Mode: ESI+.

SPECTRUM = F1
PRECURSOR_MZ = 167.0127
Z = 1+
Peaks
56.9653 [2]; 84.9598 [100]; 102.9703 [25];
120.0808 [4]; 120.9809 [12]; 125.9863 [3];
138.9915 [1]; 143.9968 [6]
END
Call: Likely inorganic or metal-containing ion. Estimated probability 0.80. RT 255 s.

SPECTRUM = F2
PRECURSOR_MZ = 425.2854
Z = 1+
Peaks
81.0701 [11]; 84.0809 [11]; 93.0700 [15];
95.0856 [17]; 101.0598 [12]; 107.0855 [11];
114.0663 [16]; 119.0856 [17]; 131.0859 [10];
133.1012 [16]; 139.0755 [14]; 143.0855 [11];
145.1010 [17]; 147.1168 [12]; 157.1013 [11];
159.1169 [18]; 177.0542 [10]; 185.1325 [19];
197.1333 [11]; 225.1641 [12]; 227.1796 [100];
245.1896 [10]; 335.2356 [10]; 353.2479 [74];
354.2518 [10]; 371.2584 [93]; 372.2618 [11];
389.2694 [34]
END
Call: Fragments with one fitting formula: 159.1169 C12H15+, 157.1013 C12H13+, 147.1168 C11H15+, 145.1010 C11H13+, 143.0855 C11H11+, 133.1012 C10H13+, 131.0859 C10H11+, 119.0856 C9H11+, 114.0663 C4H8N3O+, 107.0855 C8H11+, 101.0598 C5H9O2+, 95.0856 C7H11+, 93.0700 C7H9+, 84.0809 C5H10N+, 81.0701 C6H9+. RT 249 s.

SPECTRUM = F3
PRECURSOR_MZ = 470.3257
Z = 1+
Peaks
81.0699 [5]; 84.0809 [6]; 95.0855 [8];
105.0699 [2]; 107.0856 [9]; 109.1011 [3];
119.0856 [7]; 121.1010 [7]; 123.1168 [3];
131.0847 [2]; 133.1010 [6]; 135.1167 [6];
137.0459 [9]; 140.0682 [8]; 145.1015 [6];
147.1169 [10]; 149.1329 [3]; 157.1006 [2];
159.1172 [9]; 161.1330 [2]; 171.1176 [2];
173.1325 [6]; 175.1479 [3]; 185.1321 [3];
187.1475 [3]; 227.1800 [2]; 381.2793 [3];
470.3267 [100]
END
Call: Fragments with one fitting formula: 173.1325 C13H17+, 171.1176 C13H15+, 161.1330 C12H17+, 159.1172 C12H15+, 157.1006 C12H13+, 149.1329 C11H17+, 147.1169 C11H15+, 145.1015 C11H13+, 137.0459 C5H5N4O+, 135.1167 C10H15+, 133.1010 C10H13+, 123.1168 C9H15+, 121.1010 C9H13+, 119.0856 C9H11+, 109.1011 C8H13+, 107.0856 C8H11+, 105.0699 C8H9+, 95.0855 C7H11+, 84.0809 C5H10N+, 81.0699 C6H9+. Commonly read as 84.0809 (lysine or pipecolate immonium), though other structures fit. RT 261 s.

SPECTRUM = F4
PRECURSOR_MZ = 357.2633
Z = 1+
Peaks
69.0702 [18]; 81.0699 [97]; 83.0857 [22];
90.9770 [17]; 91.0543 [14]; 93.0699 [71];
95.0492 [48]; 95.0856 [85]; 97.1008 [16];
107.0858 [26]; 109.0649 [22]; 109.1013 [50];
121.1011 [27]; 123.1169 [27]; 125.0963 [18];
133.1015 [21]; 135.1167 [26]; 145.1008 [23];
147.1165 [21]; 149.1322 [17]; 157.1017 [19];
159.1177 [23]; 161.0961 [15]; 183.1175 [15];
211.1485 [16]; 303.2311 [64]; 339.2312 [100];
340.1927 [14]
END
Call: Likely formula C20H36O5 ([M+H]+, ion C20H37O5+). Estimated probability 0.99. RT 253 s.
Possible structures for C20H36O5 [M+H]+ (probability): 13,14-dihydro Prostaglandin E1, CCCCCC(O)CCC1C(O)CC(=O)C1CCCCCCC(=O)O: 0.16 | CCCCCC(O)C=CC1CC(O)C(O)C1CCCCCCC(=O)O: 0.05 | CC(O)CCCC(O)C=CC1C(O)CC(=O)C1CCCCCCCO: 0.03 | not listed: 0.76
Peak assignments: 69.0702 C5H9+ | 81.0699 C6H9+ | 83.0857 C6H11+ | 91.0543 C7H7+ | 93.0699 C7H9+ | 95.0492 C6H7O+ | 95.0856 C7H11+ | 97.1008 C7H13+ | 107.0858 C8H11+ | 109.0649 C7H9O+ | 109.1013 C8H13+ | 121.1011 C9H13+ | 123.1169 C9H15+ | 125.0963 C8H13O+ | 133.1015 C10H13+ | 135.1167 C10H15+ | 145.1008 C11H13+ | 147.1165 C11H15+ | 149.1322 C11H17+ | 157.1017 C12H13+ | 159.1177 C12H15+ | 161.0961 C11H13O+ | 183.1175 C14H15+ | 303.2311 C20H31O2+ loss of 3 H2O

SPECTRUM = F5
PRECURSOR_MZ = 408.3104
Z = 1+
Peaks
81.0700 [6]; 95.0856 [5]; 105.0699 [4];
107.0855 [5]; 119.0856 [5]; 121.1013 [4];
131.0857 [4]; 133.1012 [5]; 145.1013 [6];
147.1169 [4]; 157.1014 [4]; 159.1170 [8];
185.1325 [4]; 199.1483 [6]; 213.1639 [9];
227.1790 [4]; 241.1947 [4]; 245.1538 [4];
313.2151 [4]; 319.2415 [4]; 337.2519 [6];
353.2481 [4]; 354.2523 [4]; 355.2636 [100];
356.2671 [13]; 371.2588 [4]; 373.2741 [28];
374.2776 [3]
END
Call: [M+NH4]+ of C24H38O4; a weak lead is 7alpha-hydroxy-3-oxo-5beta-cholan-24-oate, CC(CCC(=O)O)C1CCC2C3C(O)CC4CC(=O)CCC4(C)C3CCC12C or something close to it. Likely class: Steroids and steroid derivatives. Estimated probability 0.68. RT 258 s.
Possible structures for C24H38O4 [M+NH4]+ (probability): Apocholic acid, CC(CCC(=O)O)C1CCC2=C3CCC4CC(O)CCC4(C)C3CC(O)C21C: 0.30 | 7alpha-hydroxy-3-oxo-5beta-cholan-24-oate, CC(CCC(=O)O)C1CCC2C3C(O)CC4CC(=O)CCC4(C)C3CCC12C: 0.12 | not listed: 0.58
Peak assignments: 81.0700 C6H9+ | 95.0856 C7H11+ | 105.0699 C8H9+ | 107.0855 C8H11+ | 119.0856 C9H11+ | 133.1012 C10H13+ | 145.1013 C11H13+ | 147.1169 C11H15+ | 157.1014 C12H13+ | 159.1170 C12H15+ | 199.1483 C15H19+ | 213.1639 C16H21+ | 313.2151 C21H29O2+ loss of C3H13NO2 | 319.2415 C24H31+ loss of H11NO4 | 337.2519 C24H33O+ loss of H9NO3 | 355.2636 C24H35O2+ loss of 2 H2O + NH3 | 373.2741 C24H37O3+ loss of H2O + NH3

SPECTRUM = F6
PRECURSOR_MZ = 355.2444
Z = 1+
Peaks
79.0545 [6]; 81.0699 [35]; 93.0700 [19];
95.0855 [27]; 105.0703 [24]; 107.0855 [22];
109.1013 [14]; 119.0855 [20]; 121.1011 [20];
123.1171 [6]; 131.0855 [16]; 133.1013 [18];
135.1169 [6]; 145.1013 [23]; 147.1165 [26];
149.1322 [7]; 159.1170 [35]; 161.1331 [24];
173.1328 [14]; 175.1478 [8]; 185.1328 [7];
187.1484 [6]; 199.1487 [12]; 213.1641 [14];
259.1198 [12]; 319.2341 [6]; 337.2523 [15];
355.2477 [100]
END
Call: Fragments with one fitting formula: 173.1328 C13H17+, 161.1331 C12H17+, 159.1170 C12H15+, 149.1322 C11H17+, 147.1165 C11H15+, 145.1013 C11H13+, 135.1169 C10H15+, 133.1013 C10H13+, 131.0855 C10H11+, 123.1171 C9H15+, 121.1011 C9H13+, 119.0855 C9H11+, 109.1013 C8H13+, 107.0855 C8H11+, 105.0703 C8H9+, 95.0855 C7H11+, 93.0700 C7H9+, 81.0699 C6H9+, 79.0545 C6H7+. RT 254 s.

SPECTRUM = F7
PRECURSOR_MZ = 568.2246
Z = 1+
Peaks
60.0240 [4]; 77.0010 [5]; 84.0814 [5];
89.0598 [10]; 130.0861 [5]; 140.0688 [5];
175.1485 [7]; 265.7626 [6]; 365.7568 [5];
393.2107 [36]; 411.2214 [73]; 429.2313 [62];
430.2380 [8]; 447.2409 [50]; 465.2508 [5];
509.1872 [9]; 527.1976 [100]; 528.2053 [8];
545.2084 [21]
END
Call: Fragments with one fitting formula: 89.0598 C4H9O2+, 84.0814 C5H10N+. RT 257 s.

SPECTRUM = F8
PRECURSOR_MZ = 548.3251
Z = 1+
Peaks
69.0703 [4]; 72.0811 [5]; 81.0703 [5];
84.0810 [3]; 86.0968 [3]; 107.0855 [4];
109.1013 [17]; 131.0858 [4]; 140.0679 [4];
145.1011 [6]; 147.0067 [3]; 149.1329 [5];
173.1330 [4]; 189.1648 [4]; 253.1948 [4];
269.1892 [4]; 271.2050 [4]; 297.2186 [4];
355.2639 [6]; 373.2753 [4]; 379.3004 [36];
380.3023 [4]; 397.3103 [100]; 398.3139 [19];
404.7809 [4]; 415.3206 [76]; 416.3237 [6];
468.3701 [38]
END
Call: Tentative composition C27H50NO8S+. RT 260 s.

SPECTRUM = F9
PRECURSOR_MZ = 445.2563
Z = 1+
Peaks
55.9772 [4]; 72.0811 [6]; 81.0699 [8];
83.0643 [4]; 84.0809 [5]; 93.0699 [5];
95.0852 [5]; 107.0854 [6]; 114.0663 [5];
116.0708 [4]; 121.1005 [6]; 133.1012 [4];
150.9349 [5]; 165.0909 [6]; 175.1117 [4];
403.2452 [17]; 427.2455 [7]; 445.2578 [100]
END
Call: Precursor loses H2O to 427.2455, C2H2O to 403.2452. Fragments with one fitting formula: 133.1012 C10H13+, 121.1005 C9H13+, 116.0708 C5H10NO2+, 114.0663 C4H8N3O+, 107.0854 C8H11+, 95.0852 C7H11+, 93.0699 C7H9+, 84.0809 C5H10N+, 81.0699 C6H9+, 72.0811 C4H10N+. Commonly read as 84.0809 (lysine or pipecolate immonium), though other structures fit. Tentative formulas, best first: C22H33N6O4+ 0.31. RT 248 s.

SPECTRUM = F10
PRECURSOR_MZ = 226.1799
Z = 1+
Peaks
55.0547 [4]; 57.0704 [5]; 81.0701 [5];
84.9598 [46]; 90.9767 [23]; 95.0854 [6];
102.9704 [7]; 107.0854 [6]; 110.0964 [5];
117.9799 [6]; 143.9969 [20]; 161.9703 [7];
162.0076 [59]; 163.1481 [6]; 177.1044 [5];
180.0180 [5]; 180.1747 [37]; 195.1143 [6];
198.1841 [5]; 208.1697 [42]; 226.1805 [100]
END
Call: The ion is C13H24NO2+. A better scan would help confirm this. RT 260 s.

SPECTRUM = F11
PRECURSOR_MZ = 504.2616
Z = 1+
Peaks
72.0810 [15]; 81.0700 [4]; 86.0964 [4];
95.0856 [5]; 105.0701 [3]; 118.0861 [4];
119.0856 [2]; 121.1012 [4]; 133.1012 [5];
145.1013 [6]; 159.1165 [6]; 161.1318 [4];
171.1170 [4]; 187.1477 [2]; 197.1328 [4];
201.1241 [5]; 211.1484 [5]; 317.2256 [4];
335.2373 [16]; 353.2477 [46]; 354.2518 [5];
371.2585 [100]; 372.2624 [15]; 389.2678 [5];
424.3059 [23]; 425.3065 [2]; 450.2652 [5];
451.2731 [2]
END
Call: Tentative composition C24H42NO8S+. RT 250 s.

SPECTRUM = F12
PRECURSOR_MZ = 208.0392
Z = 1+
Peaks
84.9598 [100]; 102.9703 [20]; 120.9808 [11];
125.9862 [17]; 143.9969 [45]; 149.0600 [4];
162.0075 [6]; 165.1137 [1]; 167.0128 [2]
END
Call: Likely calcium adduct ion: CaC7H10N3O2+. Estimated probability 0.80. RT 256 s.

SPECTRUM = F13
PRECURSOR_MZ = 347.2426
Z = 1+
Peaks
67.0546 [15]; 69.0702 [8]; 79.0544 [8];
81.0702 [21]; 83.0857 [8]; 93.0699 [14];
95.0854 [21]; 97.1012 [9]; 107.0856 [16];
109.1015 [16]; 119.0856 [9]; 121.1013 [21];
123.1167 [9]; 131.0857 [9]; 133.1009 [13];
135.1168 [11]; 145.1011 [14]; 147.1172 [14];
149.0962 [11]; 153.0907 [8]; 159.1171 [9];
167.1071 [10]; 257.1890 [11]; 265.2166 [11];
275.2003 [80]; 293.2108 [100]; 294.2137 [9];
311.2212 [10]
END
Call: Likely formula C18H34O6 ([M+H]+, ion C18H35O6+). Likely class: Fatty Acyls. Estimated probability 1.00. RT 256 s.
Possible structures for C18H34O6 [M+H]+ (probability): Phloionic acid, O=C(O)CCCCCCCC(O)C(O)CCCCCCCC(=O)O: 0.30 | not listed: 0.70
Peak assignments: 67.0546 C5H7+ | 69.0702 C5H9+ | 79.0544 C6H7+ | 81.0702 C6H9+ | 83.0857 C6H11+ | 93.0699 C7H9+ | 95.0854 C7H11+ | 97.1012 C7H13+ | 107.0856 C8H11+ | 109.1015 C8H13+ | 119.0856 C9H11+ | 121.1013 C9H13+ | 123.1167 C9H15+ | 131.0857 C10H11+ | 133.1009 C10H13+ | 135.1168 C10H15+ | 145.1011 C11H13+ | 147.1172 C11H15+ | 149.0962 C10H13O+ | 153.0907 C9H13O2+ | 159.1171 C12H15+ | 167.1071 C10H15O2+ | 257.1890 C18H25O+ loss of H10O5 | 265.2166 C17H29O2+ loss of CH6O4 | 275.2003 C18H27O2+ loss of H8O4 | 293.2108 C18H29O3+ loss of 3 H2O | 311.2212 C18H31O4+ loss of 2 H2O

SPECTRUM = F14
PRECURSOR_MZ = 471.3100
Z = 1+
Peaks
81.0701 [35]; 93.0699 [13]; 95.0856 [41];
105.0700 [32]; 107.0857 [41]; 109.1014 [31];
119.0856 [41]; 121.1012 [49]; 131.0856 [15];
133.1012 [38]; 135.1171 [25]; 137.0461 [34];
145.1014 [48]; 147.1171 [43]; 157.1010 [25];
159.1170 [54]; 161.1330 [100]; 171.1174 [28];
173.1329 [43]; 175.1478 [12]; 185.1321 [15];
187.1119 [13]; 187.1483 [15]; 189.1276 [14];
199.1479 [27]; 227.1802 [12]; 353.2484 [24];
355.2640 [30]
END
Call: Fragments with one fitting formula: 173.1329 C13H17+, 171.1174 C13H15+, 161.1330 C12H17+, 159.1170 C12H15+, 157.1010 C12H13+, 147.1171 C11H15+, 145.1014 C11H13+, 135.1171 C10H15+, 133.1012 C10H13+, 131.0856 C10H11+, 121.1012 C9H13+, 119.0856 C9H11+, 109.1014 C8H13+, 107.0857 C8H11+, 105.0700 C8H9+, 95.0856 C7H11+, 93.0699 C7H9+, 81.0701 C6H9+. RT 249 s.

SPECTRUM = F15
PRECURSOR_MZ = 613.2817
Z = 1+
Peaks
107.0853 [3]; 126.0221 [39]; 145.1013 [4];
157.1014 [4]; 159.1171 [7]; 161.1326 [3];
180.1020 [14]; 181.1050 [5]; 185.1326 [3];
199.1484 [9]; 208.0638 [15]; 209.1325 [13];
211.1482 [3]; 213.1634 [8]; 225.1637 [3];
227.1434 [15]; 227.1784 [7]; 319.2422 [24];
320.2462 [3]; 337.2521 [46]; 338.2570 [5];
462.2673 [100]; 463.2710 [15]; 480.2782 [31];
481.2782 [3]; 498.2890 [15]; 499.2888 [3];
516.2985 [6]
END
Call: [M+NH4]+ of C26H45NO10S2; a weak lead is 3-Sulfocholyltaurine, CC(CCC(=O)NCCS(=O)(=O)O)C1CCC2C3C(O)CC4CC(OS(=O)(=O)O)CCC4(C)C3CC(O)C12C or something close to it. Likely class: Steroids and steroid derivatives. Estimated probability 0.52. RT 253 s.
Possible structures for C26H45NO10S2 [M+NH4]+ (probability): 3-Sulfocholyltaurine, CC(CCC(=O)NCCS(=O)(=O)O)C1CCC2C3C(O)CC4CC(OS(=O)(=O)O)CCC4(C)C3CC(O)C12C: 0.28 | CC(CCC(=O)NCCS(=O)(=O)O)C1CCC2C3C(OS(=O)(=O)O)CC4CC(O)CCC4(C)C3CC(O)C12C: 0.14 | CC(CCC(=O)NCCS(=O)(=O)O)C1CCC2C3C(O)CC4CC(O)CCC4(C)C3CC(OS(=O)(=O)O)C12C (in silico): 0.03 | not listed: 0.55
Peak assignments: 126.0221 C2H8NO3S+ | 145.1013 C11H13+ | 159.1171 C12H15+ | 180.1020 C10H14NO2+ | 199.1484 C15H19+ | 208.0638 C7H14NO4S+ | 213.1634 C16H21+ | 227.1434 C16H19O+ | 227.1784 C17H23+ | 480.2782 C22H42NO10+ | 516.2985 C26H46NO7S+ loss of H3NO3S

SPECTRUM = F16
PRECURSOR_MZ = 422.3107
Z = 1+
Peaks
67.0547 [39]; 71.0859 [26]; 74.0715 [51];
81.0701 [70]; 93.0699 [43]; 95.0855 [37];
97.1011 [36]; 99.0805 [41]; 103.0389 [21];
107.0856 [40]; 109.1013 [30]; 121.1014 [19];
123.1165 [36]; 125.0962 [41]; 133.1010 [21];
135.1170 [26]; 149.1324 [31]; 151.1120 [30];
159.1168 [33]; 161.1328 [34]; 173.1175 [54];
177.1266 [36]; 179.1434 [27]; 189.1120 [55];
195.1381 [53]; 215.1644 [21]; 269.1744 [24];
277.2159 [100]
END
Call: Probably MG 18:1;O3, C21H40O7, as [M+NH4]+. Estimated probability 0.83. RT 258 s.
Peak assignments: 67.0547 C5H7+ | 71.0859 C5H11+ | 81.0701 C6H9+ | 93.0699 C7H9+ | 95.0855 C7H11+ | 97.1011 C7H13+ | 99.0805 C6H11O+ | 103.0389 C4H7O3+ | 107.0856 C8H11+ | 109.1013 C8H13+ | 121.1014 C9H13+ | 123.1165 C9H15+ | 125.0962 C8H13O+ | 133.1010 C10H13+ | 135.1170 C10H15+ | 149.1324 C11H17+ | 151.1120 C10H15O+ | 159.1168 C12H15+ | 161.1328 C12H17+ | 173.1175 C9H17O3+ | 177.1266 C12H17O+ | 179.1434 C12H19O+ | 189.1120 C9H17O4+ | 195.1381 C12H19O2+ | 215.1644 C12H23O3+ | 277.2159 C18H29O2+

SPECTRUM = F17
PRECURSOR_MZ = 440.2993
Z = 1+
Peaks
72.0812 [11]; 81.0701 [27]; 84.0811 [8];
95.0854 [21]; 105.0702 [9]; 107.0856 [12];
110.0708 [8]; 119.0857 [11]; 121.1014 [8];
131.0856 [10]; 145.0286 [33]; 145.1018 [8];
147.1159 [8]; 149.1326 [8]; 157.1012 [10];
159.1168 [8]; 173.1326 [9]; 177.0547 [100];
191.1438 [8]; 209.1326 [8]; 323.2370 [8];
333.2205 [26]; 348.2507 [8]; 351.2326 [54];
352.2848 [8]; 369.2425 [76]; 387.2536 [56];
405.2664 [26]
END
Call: Likely formula C24H38O6 ([M+NH4]+, ion C24H42NO6+). Estimated probability 0.89. RT 250 s.
Peak assignments: 81.0701 C6H9+ | 95.0854 C7H11+ | 105.0702 C8H9+ | 107.0856 C8H11+ | 119.0857 C9H11+ | 121.1014 C9H13+ | 131.0856 C10H11+ | 145.0286 C9H5O2+ | 145.1018 C11H13+ | 149.1326 C11H17+ | 157.1012 C12H13+ | 159.1168 C12H15+ | 173.1326 C13H17+ | 177.0547 C10H9O3+ | 191.1438 C13H19O+ | 209.1326 C16H17+ | 323.2370 C23H31O+ | 351.2326 C24H31O2+ loss of H11NO4 | 352.2848 C21H38NO3+ loss of C3H4O3 | 369.2425 C24H33O3+ loss of H9NO3 | 387.2536 C24H35O4+ loss of 2 H2O + NH3

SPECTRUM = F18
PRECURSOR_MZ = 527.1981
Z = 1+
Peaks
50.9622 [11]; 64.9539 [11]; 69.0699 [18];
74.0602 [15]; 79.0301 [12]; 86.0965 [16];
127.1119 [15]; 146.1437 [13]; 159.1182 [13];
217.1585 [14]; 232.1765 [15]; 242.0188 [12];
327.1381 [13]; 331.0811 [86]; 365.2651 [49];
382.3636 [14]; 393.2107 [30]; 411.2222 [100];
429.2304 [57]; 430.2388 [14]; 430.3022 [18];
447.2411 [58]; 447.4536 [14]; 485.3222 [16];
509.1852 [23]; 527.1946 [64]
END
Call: Precursor loses SO3 to 447.2411. Fragments with one fitting formula: 127.1119 C8H15O+, 86.0965 C5H12N+, 74.0602 C3H8NO+, 69.0699 C5H9+. Commonly read as 86.0965 (leucine or isoleucine immonium), though other structures fit. RT 259 s.

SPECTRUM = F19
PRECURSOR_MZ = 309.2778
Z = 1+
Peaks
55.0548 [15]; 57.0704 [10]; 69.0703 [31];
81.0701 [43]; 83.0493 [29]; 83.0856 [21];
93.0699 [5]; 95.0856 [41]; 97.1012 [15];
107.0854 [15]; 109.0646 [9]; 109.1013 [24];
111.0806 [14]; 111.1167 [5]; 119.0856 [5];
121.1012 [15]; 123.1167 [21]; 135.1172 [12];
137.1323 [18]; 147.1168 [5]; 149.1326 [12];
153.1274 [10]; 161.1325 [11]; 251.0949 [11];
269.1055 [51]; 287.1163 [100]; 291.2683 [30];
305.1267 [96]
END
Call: Likely formula C20H36O2 ([M+H]+, ion C20H37O2+). Estimated probability 0.77. RT 263 s.
Peak assignments: 55.0548 C4H7+ | 57.0704 C4H9+ | 69.0703 C5H9+ | 81.0701 C6H9+ | 83.0493 C5H7O+ | 83.0856 C6H11+ | 93.0699 C7H9+ | 95.0856 C7H11+ | 97.1012 C7H13+ | 107.0854 C8H11+ | 109.0646 C7H9O+ | 109.1013 C8H13+ | 111.0806 C7H11O+ | 111.1167 C8H15+ | 119.0856 C9H11+ | 121.1012 C9H13+ | 123.1167 C9H15+ | 135.1172 C10H15+ | 137.1323 C10H17+ | 147.1168 C11H15+ | 149.1326 C11H17+ | 153.1274 C10H17O+ | 161.1325 C12H17+ | 291.2683 C20H35O+ loss of H2O
